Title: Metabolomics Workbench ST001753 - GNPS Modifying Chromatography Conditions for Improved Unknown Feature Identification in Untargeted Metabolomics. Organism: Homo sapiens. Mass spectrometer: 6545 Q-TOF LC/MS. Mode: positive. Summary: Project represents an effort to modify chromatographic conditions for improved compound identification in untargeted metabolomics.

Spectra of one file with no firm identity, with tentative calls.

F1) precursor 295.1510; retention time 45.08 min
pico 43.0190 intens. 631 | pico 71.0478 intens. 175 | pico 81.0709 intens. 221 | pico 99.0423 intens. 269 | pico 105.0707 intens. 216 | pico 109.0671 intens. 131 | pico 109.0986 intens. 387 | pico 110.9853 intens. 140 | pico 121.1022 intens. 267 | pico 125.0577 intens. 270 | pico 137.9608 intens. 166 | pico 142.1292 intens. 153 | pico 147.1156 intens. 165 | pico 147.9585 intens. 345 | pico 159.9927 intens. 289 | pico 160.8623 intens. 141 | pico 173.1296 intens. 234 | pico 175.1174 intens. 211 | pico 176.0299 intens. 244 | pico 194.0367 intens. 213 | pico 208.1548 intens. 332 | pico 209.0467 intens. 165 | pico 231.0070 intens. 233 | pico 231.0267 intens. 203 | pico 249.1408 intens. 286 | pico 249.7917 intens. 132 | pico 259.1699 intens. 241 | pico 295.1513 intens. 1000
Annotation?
Low-mass fragments fit 121.1022 C9H13+, 105.0707 C8H9+, 81.0709 C6H9+, 43.0190 C2H3O+.

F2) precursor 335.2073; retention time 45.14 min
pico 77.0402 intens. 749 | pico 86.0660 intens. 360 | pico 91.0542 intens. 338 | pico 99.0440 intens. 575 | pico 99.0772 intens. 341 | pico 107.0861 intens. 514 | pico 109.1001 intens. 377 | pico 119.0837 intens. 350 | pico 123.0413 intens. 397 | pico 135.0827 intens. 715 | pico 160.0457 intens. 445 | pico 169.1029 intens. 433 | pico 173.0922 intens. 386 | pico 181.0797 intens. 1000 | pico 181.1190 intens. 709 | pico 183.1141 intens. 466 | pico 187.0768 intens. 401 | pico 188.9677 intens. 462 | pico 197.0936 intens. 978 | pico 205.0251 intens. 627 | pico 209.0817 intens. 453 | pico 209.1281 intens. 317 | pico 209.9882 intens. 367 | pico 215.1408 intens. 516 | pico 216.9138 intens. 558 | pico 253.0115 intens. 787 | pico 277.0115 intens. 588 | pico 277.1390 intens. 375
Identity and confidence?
Low-mass fragments fit 107.0861 C8H11+, 91.0542 C7H7+. Often a marker: 91.0542 (benzyl or tropylium); isomers are possible.

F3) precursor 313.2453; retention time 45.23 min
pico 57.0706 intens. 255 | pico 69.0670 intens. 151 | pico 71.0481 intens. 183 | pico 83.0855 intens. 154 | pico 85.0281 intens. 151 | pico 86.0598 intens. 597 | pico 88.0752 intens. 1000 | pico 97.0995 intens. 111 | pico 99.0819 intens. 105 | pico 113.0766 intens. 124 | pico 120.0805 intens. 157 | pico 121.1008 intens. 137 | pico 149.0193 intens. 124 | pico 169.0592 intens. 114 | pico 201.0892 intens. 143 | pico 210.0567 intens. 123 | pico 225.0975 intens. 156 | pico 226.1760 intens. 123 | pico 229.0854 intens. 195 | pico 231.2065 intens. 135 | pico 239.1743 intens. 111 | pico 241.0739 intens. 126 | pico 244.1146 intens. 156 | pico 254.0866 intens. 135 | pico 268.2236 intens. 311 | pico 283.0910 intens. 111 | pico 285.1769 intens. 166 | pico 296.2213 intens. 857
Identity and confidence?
Mass differences fit CH3NO to 268.2236. Low-mass fragments fit 88.0752 C4H10NO+, 86.0598 C4H8NO+, 85.0281 C4H5O2+, 83.0855 C6H11+, 57.0706 C4H9+.

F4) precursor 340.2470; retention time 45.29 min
pico 43.0554 intens. 69 <C3H7+> | pico 57.0328 intens. 82 <C3H5O+> | pico 60.0810 intens. 66 <C3H10N+> | pico 85.0286 intens. 1000 <C4H5O2+> | pico 86.0971 intens. 96 <C5H12N+> | pico 93.0708 intens. 131 <C7H9+> | pico 95.0863 intens. 118 <C7H11+> | pico 109.1032 intens. 70 | pico 123.0418 intens. 66 | pico 123.0779 intens. 132 | pico 133.0936 intens. 67 | pico 137.0937 intens. 76 | pico 145.0502 intens. 123 <C6H9O4+ (C13H25N lost)> | pico 147.0725 intens. 102 | pico 148.0757 intens. 62 <C9H10NO+ (C10H24O3 lost)> | pico 150.0229 intens. 69 | pico 150.1283 intens. 115 <C10H16N+ (C9H18O4 lost)> | pico 156.0419 intens. 71 | pico 161.1339 intens. 76 | pico 164.0781 intens. 126 | pico 171.1117 intens. 86 | pico 182.0993 intens. 83 | pico 188.0787 intens. 67 | pico 277.0988 intens. 55 | pico 281.1856 intens. 89 | pico 284.9524 intens. 62 | pico 323.1183 intens. 59 | pico 340.2437 intens. 395 <precursor>
Identity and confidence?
Ion formula probably C19H34NO4+. Likely class: Fatty Acyls. Estimated probability 0.89.

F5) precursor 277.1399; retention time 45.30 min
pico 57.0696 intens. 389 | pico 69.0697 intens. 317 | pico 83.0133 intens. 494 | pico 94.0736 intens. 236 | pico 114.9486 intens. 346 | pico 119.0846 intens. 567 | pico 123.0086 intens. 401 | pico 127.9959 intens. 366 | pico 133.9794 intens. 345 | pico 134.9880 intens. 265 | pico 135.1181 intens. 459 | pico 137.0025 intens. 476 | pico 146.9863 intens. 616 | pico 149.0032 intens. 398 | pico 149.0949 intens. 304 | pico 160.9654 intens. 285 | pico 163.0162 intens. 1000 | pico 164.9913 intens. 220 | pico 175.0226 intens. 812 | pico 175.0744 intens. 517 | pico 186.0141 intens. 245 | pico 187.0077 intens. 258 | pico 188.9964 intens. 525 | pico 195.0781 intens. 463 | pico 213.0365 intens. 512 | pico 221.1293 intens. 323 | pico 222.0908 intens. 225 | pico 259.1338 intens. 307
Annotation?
Low-mass fragments fit 83.0133 C4H3O2+, 69.0697 C5H9+, 57.0696 C4H9+.

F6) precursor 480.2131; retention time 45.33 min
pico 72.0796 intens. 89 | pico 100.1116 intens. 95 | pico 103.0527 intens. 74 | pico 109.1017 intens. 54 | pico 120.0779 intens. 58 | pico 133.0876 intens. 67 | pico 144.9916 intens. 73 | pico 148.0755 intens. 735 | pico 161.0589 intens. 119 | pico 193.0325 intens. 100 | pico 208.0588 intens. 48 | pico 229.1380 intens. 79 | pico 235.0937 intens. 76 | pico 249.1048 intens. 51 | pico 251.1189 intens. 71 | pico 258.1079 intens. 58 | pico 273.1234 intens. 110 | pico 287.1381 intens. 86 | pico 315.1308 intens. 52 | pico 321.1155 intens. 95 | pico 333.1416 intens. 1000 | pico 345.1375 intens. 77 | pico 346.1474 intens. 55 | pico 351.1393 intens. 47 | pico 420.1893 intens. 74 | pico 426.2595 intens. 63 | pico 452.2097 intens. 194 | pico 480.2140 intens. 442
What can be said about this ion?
Low-mass fragments fit 109.1017 C8H13+, 100.1116 C6H14N+, 72.0796 C4H10N+.

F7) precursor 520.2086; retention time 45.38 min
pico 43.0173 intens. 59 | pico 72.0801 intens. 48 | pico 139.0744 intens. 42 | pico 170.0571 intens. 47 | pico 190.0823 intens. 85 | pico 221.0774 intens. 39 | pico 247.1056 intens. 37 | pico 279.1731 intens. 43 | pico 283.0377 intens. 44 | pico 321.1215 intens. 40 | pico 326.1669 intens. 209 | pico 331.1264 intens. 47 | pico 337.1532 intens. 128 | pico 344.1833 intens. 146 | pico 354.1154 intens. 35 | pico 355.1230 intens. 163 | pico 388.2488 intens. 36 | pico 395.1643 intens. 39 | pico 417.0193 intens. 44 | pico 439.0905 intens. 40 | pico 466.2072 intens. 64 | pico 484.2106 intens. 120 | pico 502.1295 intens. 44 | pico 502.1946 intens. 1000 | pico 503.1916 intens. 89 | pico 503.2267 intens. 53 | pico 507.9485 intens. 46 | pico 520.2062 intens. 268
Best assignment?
Low-mass fragments fit 43.0173 C2H3O+. Candidate ion formulas, none certain: C26H35NO8P+ (81% of fragment height).

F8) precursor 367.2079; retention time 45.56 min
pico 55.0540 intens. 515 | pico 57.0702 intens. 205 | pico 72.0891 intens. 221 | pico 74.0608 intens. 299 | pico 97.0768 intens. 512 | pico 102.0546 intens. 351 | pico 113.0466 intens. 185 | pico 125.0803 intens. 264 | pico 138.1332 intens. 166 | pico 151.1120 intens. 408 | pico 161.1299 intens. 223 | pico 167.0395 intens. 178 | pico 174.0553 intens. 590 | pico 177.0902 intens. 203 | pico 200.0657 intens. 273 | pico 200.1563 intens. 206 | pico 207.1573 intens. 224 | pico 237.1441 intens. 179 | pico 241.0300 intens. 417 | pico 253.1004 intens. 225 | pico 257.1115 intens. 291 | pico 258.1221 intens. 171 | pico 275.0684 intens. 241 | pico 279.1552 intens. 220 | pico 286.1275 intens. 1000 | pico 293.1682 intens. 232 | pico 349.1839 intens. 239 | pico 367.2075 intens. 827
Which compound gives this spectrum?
Low-mass fragments fit 102.0546 C4H8NO2+, 97.0768 C5H9N2+, 74.0608 C3H8NO+, 57.0702 C4H9+, 55.0540 C4H7+.

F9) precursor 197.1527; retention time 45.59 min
pico 41.0390 intens. 525 <C3H5+ (C9H16O2 lost)> | pico 43.0182 intens. 755 <C2H3O+ (C10H18O lost)> | pico 43.0536 intens. 237 <C3H7+ (C9H14O2 lost)> | pico 45.0340 intens. 495 <C2H5O+ (C10H16O lost)> | pico 51.0244 intens. 437 | pico 51.0565 intens. 38 | pico 54.0435 intens. 87 | pico 55.0557 intens. 480 | pico 57.0349 intens. 1000 | pico 57.0663 intens. 494 | pico 69.0702 intens. 694 <C5H9+ (C7H12O2 lost)> | pico 71.0471 intens. 39 | pico 81.0709 intens. 787 <C6H9+ (C6H12O2 lost)> | pico 85.0663 intens. 105 | pico 93.0679 intens. 490 | pico 95.0865 intens. 619 <C7H11+ (C5H10O2 lost)> | pico 95.1146 intens. 30 | pico 109.0985 intens. 154 | pico 111.0399 intens. 45 | pico 134.9904 intens. 67 | pico 149.9039 intens. 228 | pico 151.0514 intens. 127 | pico 154.9033 intens. 59 | pico 155.0857 intens. 186 | pico 155.8611 intens. 60 | pico 157.1001 intens. 164 | pico 169.0992 intens. 125 | pico 182.8580 intens. 55
Annotation?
The ion is C12H21O2+. Estimated probability 0.98.

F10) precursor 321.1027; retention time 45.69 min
pico 46.0657 intens. 68 <C2H8N+> | pico 67.0523 intens. 66 | pico 69.0339 intens. 73 <C4H5O+> | pico 79.0526 intens. 63 | pico 93.0467 intens. 108 <C2H9N2S+> | pico 103.0541 intens. 493 <C8H7+> | pico 111.0433 intens. 126 <C6H7O2+> | pico 118.0414 intens. 90 | pico 121.0396 intens. 184 <C6H5N2O+> | pico 121.0623 intens. 104 | pico 148.0231 intens. 142 | pico 150.0650 intens. 120 <C7H8N3O+ (C7H9NO2S lost)> | pico 166.0297 intens. 71 | pico 167.0147 intens. 1000 | pico 175.0164 intens. 76 | pico 197.0898 intens. 78 | pico 201.0893 intens. 189 | pico 208.0404 intens. 158 | pico 215.1258 intens. 111 | pico 238.0965 intens. 73 <C14H12N3O+ (H5NO2S lost)> | pico 240.1116 intens. 131 <C14H14N3O+ (H3NO2S lost)> | pico 247.8334 intens. 107 | pico 249.1028 intens. 82 | pico 258.0623 intens. 347 | pico 261.1103 intens. 82 | pico 261.1446 intens. 62 | pico 286.0659 intens. 244 <C14H12N3O2S+ (H2O + NH3 lost)> | pico 303.1587 intens. 87
Best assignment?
Ion formula probably C14H17N4O3S+. Estimated probability 0.57.
Chance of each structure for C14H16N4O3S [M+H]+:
  Cc1cnc(C(=O)NCCc2ccc(S(N)(=O)=O)cc2)cn1: 29%
  something else: 71%

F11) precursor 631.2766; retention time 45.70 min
pico 143.1187 intens. 227 <C7H15N2O+> | pico 171.1097 intens. 107 | pico 189.0963 intens. 116 <C6H13N4O3+> | pico 273.0668 intens. 83 <C17H9N2O2+> | pico 275.1349 intens. 90 <C10H19N4O5+> | pico 287.1393 intens. 151 <C16H19N2O3+> | pico 299.1363 intens. 962 | pico 302.1526 intens. 103 <C21H20NO+> | pico 313.1168 intens. 198 <C17H17N2O4+> | pico 315.1372 intens. 162 <C22H19O2+> | pico 325.1119 intens. 131 <C13H17N4O6+> | pico 327.1311 intens. 336 | pico 358.1707 intens. 89 | pico 374.1136 intens. 98 <C21H16N3O4+> | pico 450.1551 intens. 122 <C25H24NO7+ (C9H15N3O lost)> | pico 456.3235 intens. 118 | pico 473.5588 intens. 92 | pico 525.2782 intens. 82 | pico 546.8129 intens. 84 | pico 570.2255 intens. 73 <C32H32N3O7+ (C2H7NO lost)> | pico 572.2184 intens. 75 | pico 585.0347 intens. 109 | pico 599.2491 intens. 502 <C33H35N4O7+ (CH4O lost)> | pico 600.2565 intens. 101 | pico 608.8501 intens. 93 | pico 613.2639 intens. 560 <C34H37N4O7+ (H2O lost)> | pico 614.2674 intens. 139 | pico 631.2737 intens. 1000 <precursor>
Best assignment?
Ion formula probably C34H39N4O8+. Likely class: Tetrapyrroles and derivatives. Estimated probability 0.54.

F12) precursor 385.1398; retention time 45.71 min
pico 59.0487 intens. 78 <C3H7O+> | pico 85.0286 intens. 150 <C4H5O2+> | pico 87.0435 intens. 64 <C4H7O2+> | pico 97.0632 intens. 94 | pico 99.0446 intens. 74 <C5H7O2+> | pico 102.0896 intens. 58 | pico 109.1007 intens. 146 <C8H13+> | pico 121.0994 intens. 57 | pico 134.0581 intens. 61 | pico 146.0578 intens. 55 | pico 202.0841 intens. 79 | pico 202.0970 intens. 56 | pico 204.0632 intens. 168 | pico 263.1109 intens. 63 | pico 266.1118 intens. 60 | pico 293.1261 intens. 96 <C18H17N2O2+ (C2H4O4 lost)> | pico 294.1084 intens. 117 | pico 294.1337 intens. 64 | pico 297.1187 intens. 160 | pico 309.2109 intens. 62 | pico 311.1363 intens. 251 | pico 311.1711 intens. 65 | pico 313.1541 intens. 68 <C18H21N2O3+ (C2O3 lost)> | pico 321.1206 intens. 351 | pico 324.1075 intens. 56 | pico 339.1316 intens. 1000 <C19H19N2O4+ (CH2O2 lost)> | pico 348.8532 intens. 61 | pico 349.1091 intens. 61
Identity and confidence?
Likely formula C20H20N2O6 ([M+H]+, ion C20H21N2O6+). Estimated probability 0.71.

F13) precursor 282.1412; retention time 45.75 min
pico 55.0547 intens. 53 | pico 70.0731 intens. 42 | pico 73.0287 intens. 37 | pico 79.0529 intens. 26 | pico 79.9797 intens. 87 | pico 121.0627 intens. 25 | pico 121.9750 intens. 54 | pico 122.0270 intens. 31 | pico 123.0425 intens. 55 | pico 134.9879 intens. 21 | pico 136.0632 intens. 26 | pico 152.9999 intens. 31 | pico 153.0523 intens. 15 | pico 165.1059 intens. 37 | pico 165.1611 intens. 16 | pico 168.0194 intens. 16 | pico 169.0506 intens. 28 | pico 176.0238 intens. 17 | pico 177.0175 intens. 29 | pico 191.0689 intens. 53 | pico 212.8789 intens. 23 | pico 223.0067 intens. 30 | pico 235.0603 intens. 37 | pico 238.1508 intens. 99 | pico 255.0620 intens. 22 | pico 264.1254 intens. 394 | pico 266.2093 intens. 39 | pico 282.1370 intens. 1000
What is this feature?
Mass differences fit CO2 to 238.1508. Low-mass fragments fit 73.0287 C3H5O2+, 55.0547 C4H7+.

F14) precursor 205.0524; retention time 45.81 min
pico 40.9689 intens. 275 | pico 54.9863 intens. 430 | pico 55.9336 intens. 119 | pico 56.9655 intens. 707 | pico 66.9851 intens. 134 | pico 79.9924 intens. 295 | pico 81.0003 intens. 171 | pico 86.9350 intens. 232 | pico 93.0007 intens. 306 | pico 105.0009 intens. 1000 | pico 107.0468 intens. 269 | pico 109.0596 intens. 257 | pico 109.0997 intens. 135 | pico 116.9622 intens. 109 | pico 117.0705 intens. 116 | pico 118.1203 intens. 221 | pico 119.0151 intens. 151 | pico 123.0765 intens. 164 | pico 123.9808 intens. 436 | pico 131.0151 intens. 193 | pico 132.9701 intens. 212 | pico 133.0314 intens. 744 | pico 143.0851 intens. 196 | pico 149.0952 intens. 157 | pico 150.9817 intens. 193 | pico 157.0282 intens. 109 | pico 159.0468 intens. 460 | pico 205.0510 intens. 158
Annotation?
Mass differences fit CH2O2 to 159.0468. Low-mass fragments fit 117.0705 C9H9+.

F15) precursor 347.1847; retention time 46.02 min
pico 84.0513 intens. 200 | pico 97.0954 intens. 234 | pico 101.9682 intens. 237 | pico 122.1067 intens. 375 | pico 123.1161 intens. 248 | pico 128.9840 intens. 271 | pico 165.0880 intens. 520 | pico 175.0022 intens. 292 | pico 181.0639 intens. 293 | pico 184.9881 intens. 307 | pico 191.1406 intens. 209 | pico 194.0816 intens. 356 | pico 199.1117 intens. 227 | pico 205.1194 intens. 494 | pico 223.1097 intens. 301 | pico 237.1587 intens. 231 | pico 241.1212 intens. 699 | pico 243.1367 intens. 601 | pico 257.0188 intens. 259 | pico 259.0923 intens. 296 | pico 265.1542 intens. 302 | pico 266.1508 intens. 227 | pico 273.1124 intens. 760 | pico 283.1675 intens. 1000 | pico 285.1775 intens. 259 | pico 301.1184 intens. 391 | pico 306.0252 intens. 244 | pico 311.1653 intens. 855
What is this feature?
Mass differences fit 2 H2O to 311.1653, CH2O2 + H2O to 283.1675. Low-mass fragments fit 123.1161 C9H15+.

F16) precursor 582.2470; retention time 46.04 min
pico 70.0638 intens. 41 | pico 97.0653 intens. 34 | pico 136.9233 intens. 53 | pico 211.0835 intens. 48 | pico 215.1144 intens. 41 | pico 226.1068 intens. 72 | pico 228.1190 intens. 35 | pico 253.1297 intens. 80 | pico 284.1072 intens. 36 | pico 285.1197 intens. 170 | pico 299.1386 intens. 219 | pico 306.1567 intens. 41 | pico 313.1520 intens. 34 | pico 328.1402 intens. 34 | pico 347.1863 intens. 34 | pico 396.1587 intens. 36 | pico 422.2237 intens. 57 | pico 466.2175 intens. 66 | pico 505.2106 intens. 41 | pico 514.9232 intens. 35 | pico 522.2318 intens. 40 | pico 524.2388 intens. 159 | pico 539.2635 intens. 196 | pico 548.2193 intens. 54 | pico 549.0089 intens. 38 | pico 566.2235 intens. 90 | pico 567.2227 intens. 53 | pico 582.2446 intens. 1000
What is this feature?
Low-mass fragments fit 97.0653 C6H9O+, 70.0638 C4H8N+. Often a marker: 70.0638 (proline immonium); isomers are possible.

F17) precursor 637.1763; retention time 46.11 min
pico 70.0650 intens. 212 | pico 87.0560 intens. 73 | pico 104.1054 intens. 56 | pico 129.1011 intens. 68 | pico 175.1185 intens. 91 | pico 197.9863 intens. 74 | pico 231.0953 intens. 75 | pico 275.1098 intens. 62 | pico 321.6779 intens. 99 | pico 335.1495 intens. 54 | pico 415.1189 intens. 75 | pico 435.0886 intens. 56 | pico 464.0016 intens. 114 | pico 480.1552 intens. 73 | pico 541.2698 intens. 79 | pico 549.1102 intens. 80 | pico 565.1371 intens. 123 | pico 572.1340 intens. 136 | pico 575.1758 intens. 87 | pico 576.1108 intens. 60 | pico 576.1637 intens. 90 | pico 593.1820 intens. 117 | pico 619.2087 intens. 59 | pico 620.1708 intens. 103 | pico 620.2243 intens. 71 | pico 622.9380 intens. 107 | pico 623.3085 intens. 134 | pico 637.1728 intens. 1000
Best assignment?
Low-mass fragments fit 87.0560 C3H7N2O+, 70.0650 C4H8N+. Often a marker: 70.0650 (proline immonium); isomers are possible.

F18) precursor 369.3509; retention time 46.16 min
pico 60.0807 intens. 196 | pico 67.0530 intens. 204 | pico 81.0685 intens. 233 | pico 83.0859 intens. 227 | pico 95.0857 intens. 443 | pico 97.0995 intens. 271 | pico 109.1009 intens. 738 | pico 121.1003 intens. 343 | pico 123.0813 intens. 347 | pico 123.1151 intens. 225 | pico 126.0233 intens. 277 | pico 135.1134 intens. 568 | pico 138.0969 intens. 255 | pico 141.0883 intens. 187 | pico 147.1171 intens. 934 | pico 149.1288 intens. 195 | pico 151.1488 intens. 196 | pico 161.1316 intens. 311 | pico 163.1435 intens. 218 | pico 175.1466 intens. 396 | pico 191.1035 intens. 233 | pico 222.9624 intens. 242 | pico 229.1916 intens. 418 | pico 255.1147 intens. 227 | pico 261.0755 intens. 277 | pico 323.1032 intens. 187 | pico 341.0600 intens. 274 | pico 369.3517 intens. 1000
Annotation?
Tentatively Cholesterol, CC(C)CCCC(C)C1CCC2C3CC=C4CC(O)CCC4(C)C3CCC12C or a related isomer (C27H46O, [M+H-H2O]+). Much of the strong signal is not assigned to this ion.

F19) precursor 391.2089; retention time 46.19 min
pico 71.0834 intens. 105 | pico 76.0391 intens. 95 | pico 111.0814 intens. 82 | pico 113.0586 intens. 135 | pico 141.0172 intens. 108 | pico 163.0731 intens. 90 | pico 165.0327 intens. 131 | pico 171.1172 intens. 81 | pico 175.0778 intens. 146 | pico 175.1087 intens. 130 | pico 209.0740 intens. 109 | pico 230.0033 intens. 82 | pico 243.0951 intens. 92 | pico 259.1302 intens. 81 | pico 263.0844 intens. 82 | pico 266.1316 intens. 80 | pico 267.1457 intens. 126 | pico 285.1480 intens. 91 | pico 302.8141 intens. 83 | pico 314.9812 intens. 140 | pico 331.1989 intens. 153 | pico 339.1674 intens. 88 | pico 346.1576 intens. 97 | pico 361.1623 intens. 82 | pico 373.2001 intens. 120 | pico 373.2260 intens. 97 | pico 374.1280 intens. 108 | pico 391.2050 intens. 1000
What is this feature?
Ion formula probably C20H32NaO6+. This scan alone may not settle the call.
